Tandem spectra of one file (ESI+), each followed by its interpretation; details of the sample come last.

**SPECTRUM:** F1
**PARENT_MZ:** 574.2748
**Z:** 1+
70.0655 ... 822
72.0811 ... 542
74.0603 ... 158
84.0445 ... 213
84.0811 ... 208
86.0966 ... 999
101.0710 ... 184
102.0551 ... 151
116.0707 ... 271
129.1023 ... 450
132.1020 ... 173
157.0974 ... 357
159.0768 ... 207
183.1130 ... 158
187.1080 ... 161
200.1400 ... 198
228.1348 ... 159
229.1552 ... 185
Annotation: Small ions: 159.0768 C6H11N2O3+, 157.0974 C7H13N2O2+, 116.0707 C5H10NO2+, 102.0551 C4H8NO2+, 101.0710 C4H9N2O+, 86.0966 C5H12N+, 84.0811 C5H10N+, 84.0445 C4H6NO+, 74.0603 C3H8NO+, 72.0811 C4H10N+, 70.0655 C4H8N+. Commonly read as 86.0966 (leucine or isoleucine immonium), 84.0811 (lysine or pipecolate immonium), 84.0445 (glutamate or glutamine fragment), though other structures fit. Formula: undetermined. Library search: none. tR 111 s.

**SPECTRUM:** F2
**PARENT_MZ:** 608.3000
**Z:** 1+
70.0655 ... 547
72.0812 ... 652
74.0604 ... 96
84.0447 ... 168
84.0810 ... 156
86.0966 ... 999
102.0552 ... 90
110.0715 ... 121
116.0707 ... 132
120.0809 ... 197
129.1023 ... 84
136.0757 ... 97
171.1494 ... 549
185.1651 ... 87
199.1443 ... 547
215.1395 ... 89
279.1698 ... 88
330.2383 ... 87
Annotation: Small ions: 116.0707 C5H10NO2+, 102.0552 C4H8NO2+, 86.0966 C5H12N+, 84.0810 C5H10N+, 84.0447 C4H6NO+, 74.0604 C3H8NO+, 72.0812 C4H10N+, 70.0655 C4H8N+. Commonly read as 86.0966 (leucine or isoleucine immonium), 84.0810 (lysine or pipecolate immonium), 84.0447 (glutamate or glutamine fragment), though other structures fit. Formula: undetermined. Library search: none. tR 129 s.

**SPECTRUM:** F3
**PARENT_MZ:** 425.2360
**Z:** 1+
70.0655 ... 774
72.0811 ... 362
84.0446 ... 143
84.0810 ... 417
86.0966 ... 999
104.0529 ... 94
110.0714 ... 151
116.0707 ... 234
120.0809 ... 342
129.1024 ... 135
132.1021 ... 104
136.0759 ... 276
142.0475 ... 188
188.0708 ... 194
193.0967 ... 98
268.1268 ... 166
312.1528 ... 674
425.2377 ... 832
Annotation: Tentative composition C18H34N4NaO6+. tR 142 s.
Peak assignments: m/z 70.0655 C4H8N+; m/z 72.0811 C4H10N+; m/z 84.0446 C4H6NO+; m/z 84.0810 C5H10N+; m/z 86.0966 C5H12N+; m/z 110.0714 C5H8N3+; m/z 116.0707 C5H10NO2+; m/z 132.1021 C6H14NO2+; m/z 136.0759 C8H10NO+; m/z 142.0475 C4H9NNaO3+; m/z 188.0708 C11H10NO2+; m/z 193.0967 C10H13N2O2+; m/z 268.1268 C10H19N3NaO4+ (loss of C8H15NO2); m/z 312.1528 C12H23N3NaO5+ (loss of C6H11NO); m/z 425.2377 C18H34N4NaO6+ (precursor)

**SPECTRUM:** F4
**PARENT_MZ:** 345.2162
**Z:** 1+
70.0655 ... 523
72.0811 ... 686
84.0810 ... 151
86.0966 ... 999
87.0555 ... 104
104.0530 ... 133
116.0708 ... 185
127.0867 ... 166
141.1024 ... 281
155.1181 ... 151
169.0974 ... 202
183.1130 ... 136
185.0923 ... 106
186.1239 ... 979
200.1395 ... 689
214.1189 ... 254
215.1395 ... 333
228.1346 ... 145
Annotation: Small ions: 116.0708 C5H10NO2+, 87.0555 C3H7N2O+, 86.0966 C5H12N+, 84.0810 C5H10N+, 72.0811 C4H10N+, 70.0655 C4H8N+. Commonly read as 86.0966 (leucine or isoleucine immonium), 84.0810 (lysine or pipecolate immonium), 70.0655 (proline immonium), though other structures fit. Formula: undetermined. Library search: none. tR 102 s.

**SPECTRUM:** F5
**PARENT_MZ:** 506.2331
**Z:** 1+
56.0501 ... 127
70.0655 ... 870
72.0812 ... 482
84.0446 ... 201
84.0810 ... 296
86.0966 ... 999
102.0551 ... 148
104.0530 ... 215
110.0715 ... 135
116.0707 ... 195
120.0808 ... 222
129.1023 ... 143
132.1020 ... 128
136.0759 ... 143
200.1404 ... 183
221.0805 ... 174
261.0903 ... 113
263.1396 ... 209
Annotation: Small ions: 116.0707 C5H10NO2+, 102.0551 C4H8NO2+, 86.0966 C5H12N+, 84.0810 C5H10N+, 84.0446 C4H6NO+, 72.0812 C4H10N+, 70.0655 C4H8N+, 56.0501 C3H6N+. Commonly read as 86.0966 (leucine or isoleucine immonium), 84.0810 (lysine or pipecolate immonium), 84.0446 (glutamate or glutamine fragment), though other structures fit. Formula: undetermined. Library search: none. tR 126 s.

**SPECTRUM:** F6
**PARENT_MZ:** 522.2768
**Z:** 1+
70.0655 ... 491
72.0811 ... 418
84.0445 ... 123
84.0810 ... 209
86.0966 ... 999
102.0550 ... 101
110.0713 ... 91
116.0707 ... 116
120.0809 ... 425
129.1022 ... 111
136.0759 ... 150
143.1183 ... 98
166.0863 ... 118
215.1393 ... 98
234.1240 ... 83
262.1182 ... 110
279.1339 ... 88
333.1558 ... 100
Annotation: Small ions: 143.1183 C7H15N2O+, 116.0707 C5H10NO2+, 110.0713 C5H8N3+, 102.0550 C4H8NO2+, 86.0966 C5H12N+, 84.0810 C5H10N+, 84.0445 C4H6NO+, 72.0811 C4H10N+, 70.0655 C4H8N+. Commonly read as 86.0966 (leucine or isoleucine immonium), 84.0810 (lysine or pipecolate immonium), 70.0655 (proline immonium), though other structures fit. Formula candidates: C21H40N5O10+, score 0.12. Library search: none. tR 129 s.

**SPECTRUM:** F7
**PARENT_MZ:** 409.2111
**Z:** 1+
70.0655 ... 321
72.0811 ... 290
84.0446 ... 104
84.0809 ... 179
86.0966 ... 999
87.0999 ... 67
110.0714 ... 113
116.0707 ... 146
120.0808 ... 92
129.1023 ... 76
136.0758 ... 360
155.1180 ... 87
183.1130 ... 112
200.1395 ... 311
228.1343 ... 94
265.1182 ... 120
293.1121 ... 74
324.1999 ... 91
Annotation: Tentatively Asn-Ile-Tyr, CCC(C)C(NC(=O)C(N)CC(N)=O)C(=O)NC(Cc1ccc(O)cc1)C(=O)O or a related isomer (C19H28N4O6, [M+H]+). Class: Polypeptides. tR 106 s.
Peak assignments: m/z 70.0655 C4H8N+; m/z 72.0811 C4H10N+; m/z 84.0446 C4H6NO+; m/z 84.0809 C5H10N+; m/z 86.0966 C5H12N+; m/z 110.0714 C5H8N3+; m/z 116.0707 C5H10NO2+; m/z 136.0758 C8H10NO+; m/z 155.1180 C8H15N2O+; m/z 183.1130 C9H15N2O2+; m/z 200.1395 C9H18N3O2+; m/z 228.1343 C10H18N3O3+ (loss of C9H11NO3); m/z 265.1182 C13H17N2O4+ (loss of C6H12N2O2); m/z 293.1121 C14H17N2O5+ (loss of C5H12N2O)
Candidates for C19H28N4O6 [M+H]+, with the chance of each: 17% Asn-Ile-Tyr, CCC(C)C(NC(=O)C(N)CC(N)=O)C(=O)NC(Cc1ccc(O)cc1)C(=O)O; 4% Asn-Leu-Tyr, CC(C)CC(NC(=O)C(N)CC(N)=O)C(=O)NC(Cc1ccc(O)cc1)C(=O)O; 4% Ile-Asn-Tyr, CCC(C)C(N)C(=O)NC(CC(N)=O)C(=O)NC(Cc1ccc(O)cc1)C(=O)O; 75% something else

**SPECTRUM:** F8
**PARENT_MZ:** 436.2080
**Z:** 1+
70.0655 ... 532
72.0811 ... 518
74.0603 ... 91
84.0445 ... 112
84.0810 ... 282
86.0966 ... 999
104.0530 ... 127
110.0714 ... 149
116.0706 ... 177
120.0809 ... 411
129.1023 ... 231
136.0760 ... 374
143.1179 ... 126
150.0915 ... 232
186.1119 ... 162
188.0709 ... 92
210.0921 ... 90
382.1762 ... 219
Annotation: Precursor loses 3 H2O to 382.1762. Small ions: 136.0760 C8H10NO+, 116.0706 C5H10NO2+, 86.0966 C5H12N+, 84.0810 C5H10N+, 84.0445 C4H6NO+, 74.0603 C3H8NO+, 72.0811 C4H10N+, 70.0655 C4H8N+. Commonly read as 136.0760 (tyrosine immonium), 86.0966 (leucine or isoleucine immonium), 84.0810 (lysine or pipecolate immonium), though other structures fit. Formula candidates: C21H30N3O7+, score 0.46. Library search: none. tR 122 s.

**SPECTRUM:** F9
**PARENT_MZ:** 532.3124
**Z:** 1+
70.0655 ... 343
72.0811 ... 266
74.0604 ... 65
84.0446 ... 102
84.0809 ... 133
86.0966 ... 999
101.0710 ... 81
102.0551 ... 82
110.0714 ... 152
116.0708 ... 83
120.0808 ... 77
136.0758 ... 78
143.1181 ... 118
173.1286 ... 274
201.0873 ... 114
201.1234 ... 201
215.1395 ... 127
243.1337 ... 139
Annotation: Likely formula C25H43N5O6 ([M+Na]+, ion C25H43N5NaO6+). tR 128 s.
Peak assignments: m/z 70.0655 C4H8N+; m/z 72.0811 C4H10N+; m/z 74.0604 C3H8NO+; m/z 84.0446 C4H6NO+; m/z 84.0809 C5H10N+; m/z 86.0966 C5H12N+; m/z 101.0710 C4H9N2O+; m/z 102.0551 C4H8NO2+; m/z 110.0714 C5H8N3+; m/z 116.0708 C5H10NO2+; m/z 136.0758 C8H10NO+; m/z 143.1181 C7H15N2O+; m/z 173.1286 C8H17N2O2+; m/z 201.0873 C8H13N2O4+; m/z 201.1234 C9H17N2O3+; m/z 215.1395 C10H19N2O3+; m/z 243.1337 C11H19N2O4+

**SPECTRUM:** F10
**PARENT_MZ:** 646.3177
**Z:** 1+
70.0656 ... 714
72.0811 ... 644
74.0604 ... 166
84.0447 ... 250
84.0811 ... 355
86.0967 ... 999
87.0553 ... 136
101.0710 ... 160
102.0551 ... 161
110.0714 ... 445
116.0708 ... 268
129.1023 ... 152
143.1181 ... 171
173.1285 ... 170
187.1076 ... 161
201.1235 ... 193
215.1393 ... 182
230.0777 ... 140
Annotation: Small ions: 143.1181 C7H15N2O+, 116.0708 C5H10NO2+, 102.0551 C4H8NO2+, 101.0710 C4H9N2O+, 87.0553 C3H7N2O+, 86.0967 C5H12N+, 84.0811 C5H10N+, 84.0447 C4H6NO+, 74.0604 C3H8NO+, 72.0811 C4H10N+, 70.0656 C4H8N+. Commonly read as 86.0967 (leucine or isoleucine immonium), 84.0811 (lysine or pipecolate immonium), 84.0447 (glutamate or glutamine fragment), though other structures fit. Formula: undetermined. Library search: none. tR 106 s.

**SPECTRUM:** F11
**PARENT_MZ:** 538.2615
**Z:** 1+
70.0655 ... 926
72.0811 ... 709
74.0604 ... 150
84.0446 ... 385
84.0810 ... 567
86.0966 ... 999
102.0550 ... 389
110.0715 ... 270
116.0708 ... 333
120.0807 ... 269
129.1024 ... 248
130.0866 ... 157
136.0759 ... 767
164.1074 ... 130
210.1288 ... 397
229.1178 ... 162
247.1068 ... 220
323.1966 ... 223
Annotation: Small ions: 164.1074 C10H14NO+, 130.0866 C6H12NO2+, 116.0708 C5H10NO2+, 102.0550 C4H8NO2+, 86.0966 C5H12N+, 84.0810 C5H10N+, 84.0446 C4H6NO+, 74.0604 C3H8NO+, 72.0811 C4H10N+, 70.0655 C4H8N+. Commonly read as 86.0966 (leucine or isoleucine immonium), 84.0810 (lysine or pipecolate immonium), 84.0446 (glutamate or glutamine fragment), though other structures fit. Formula: undetermined. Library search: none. tR 109 s.

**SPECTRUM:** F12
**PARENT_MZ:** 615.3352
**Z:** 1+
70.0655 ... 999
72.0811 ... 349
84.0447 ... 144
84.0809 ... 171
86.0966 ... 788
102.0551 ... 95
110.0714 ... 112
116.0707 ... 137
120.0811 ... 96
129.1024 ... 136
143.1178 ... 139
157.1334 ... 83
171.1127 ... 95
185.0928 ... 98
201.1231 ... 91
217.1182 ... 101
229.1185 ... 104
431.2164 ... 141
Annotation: Tentative composition C27H47N6O10+. tR 129 s.
Peak assignments: m/z 70.0655 C4H8N+; m/z 72.0811 C4H10N+; m/z 84.0447 C4H6NO+; m/z 84.0809 C5H10N+; m/z 86.0966 C5H12N+; m/z 102.0551 C4H8NO2+; m/z 110.0714 C5H8N3+; m/z 116.0707 C5H10NO2+; m/z 143.1178 C7H15N2O+; m/z 157.1334 C8H17N2O+; m/z 171.1127 C8H15N2O2+; m/z 185.0928 C8H13N2O3+; m/z 201.1231 C9H17N2O3+; m/z 217.1182 C9H17N2O4+; m/z 229.1185 C10H17N2O4+

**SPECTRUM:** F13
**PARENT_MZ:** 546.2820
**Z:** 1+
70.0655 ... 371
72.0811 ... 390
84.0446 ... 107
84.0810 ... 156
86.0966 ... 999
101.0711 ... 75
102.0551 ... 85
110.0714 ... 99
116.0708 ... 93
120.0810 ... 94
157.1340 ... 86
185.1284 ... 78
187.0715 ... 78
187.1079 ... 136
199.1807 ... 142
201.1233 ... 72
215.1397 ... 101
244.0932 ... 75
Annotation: Small ions: 157.1340 C8H17N2O+, 116.0708 C5H10NO2+, 102.0551 C4H8NO2+, 101.0711 C4H9N2O+, 86.0966 C5H12N+, 84.0810 C5H10N+, 84.0446 C4H6NO+, 72.0811 C4H10N+, 70.0655 C4H8N+. Commonly read as 86.0966 (leucine or isoleucine immonium), 84.0810 (lysine or pipecolate immonium), 70.0655 (proline immonium), though other structures fit. Formula: undetermined. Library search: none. tR 126 s.

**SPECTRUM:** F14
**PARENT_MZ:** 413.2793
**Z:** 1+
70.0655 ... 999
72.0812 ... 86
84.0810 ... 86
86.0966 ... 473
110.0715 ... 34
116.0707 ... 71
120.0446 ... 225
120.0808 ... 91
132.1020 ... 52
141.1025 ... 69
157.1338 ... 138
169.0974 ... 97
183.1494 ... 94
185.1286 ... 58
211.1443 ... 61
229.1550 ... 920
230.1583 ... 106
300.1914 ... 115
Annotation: Small ions: 157.1338 C8H17N2O+, 141.1025 C7H13N2O+, 116.0707 C5H10NO2+, 86.0966 C5H12N+, 84.0810 C5H10N+, 72.0812 C4H10N+, 70.0655 C4H8N+. Commonly read as 86.0966 (leucine or isoleucine immonium), 70.0655 (proline immonium), though other structures fit. Formula candidates: C25H37N2O3+, score 0.48. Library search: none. tR 151 s.

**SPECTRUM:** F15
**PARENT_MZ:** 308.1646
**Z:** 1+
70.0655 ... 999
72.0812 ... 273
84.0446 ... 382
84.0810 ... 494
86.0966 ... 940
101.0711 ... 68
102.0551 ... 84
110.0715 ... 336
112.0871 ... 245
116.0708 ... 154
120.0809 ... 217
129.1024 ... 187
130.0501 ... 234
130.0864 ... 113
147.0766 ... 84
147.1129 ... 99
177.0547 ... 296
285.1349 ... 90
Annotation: Formula candidates: C20H22NO2+, score 0.82. The first would be C20H21NO2 as [M+H]+. Under C20H22NO2+: main product ions: 130.0864 C6H12NO2+, 116.0708 C5H10NO2+, 102.0551 C4H8NO2+, 86.0966 C5H12N+, 84.0810 C5H10N+, 84.0446 C4H6NO+, 72.0812 C4H10N+, 70.0655 C4H8N+. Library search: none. tR 109 s.

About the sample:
Organism: Mus musculus
Mass spectrometer: QExactive
Strain: DBA/2J
Material: feces
Time: 2 weeks
Dataset: Mouse Paroxetine administration
